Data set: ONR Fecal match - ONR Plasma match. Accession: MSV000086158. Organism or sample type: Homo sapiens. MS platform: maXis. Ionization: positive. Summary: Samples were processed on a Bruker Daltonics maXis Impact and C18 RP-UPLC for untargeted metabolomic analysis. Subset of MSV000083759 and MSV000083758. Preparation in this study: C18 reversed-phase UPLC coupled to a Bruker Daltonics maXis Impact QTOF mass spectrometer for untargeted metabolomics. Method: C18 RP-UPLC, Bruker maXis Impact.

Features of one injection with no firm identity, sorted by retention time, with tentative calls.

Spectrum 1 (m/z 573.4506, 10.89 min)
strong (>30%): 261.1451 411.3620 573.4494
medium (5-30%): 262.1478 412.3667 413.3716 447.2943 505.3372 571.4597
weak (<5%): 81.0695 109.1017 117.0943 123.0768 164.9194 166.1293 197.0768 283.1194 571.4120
Ranked ion formulas (unconfirmed): C31H61N2O7+ (score 0.22, explains 69%).

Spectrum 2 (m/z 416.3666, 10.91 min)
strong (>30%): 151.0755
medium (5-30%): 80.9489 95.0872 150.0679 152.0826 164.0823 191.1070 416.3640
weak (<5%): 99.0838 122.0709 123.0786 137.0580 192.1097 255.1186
Ranked ion formulas (unconfirmed): C26H46N3O+ (score 0.66, explains 79%). The first would be C26H45N3O as [M+H]+. Assuming C26H46N3O+: assigned ions: 164.0823 C8H10N3O+, 152.0826 C7H10N3O+, 150.0679 C7H8N3O+, 95.0872 C7H11+.

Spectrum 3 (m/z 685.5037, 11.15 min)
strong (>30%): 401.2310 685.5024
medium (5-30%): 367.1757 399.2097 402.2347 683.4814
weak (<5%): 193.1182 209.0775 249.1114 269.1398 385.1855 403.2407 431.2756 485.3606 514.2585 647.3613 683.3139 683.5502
Ion formula probably C40H70NaO7+. (p = 0.64).
Annotated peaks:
  685.5024 = C40H70NaO7+ precursor
  401.2310 = C22H34NaO5+

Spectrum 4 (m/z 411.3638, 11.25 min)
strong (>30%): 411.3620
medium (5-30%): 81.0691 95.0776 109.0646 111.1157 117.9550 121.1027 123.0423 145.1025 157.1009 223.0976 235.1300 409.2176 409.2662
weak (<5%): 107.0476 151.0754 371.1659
Ion formula probably C29H47O+. The call may need more than this one scan.

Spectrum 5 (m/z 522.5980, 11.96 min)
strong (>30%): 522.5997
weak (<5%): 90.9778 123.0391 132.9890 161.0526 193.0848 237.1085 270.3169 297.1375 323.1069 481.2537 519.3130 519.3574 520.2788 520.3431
Ion formula probably C36H76N+. This scan alone may not settle the call.

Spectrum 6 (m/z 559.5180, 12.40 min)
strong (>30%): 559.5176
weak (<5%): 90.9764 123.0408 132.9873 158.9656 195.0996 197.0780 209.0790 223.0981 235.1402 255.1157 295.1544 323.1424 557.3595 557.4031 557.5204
Reads as inorganic or metal-containing ion. This scan alone may not settle the call. (p = 0.75)

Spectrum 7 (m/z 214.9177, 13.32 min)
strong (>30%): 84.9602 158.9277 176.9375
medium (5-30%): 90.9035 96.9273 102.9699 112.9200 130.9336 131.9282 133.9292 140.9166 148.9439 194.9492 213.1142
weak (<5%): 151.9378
Reads as inorganic or metal-containing ion. (p = 0.80)
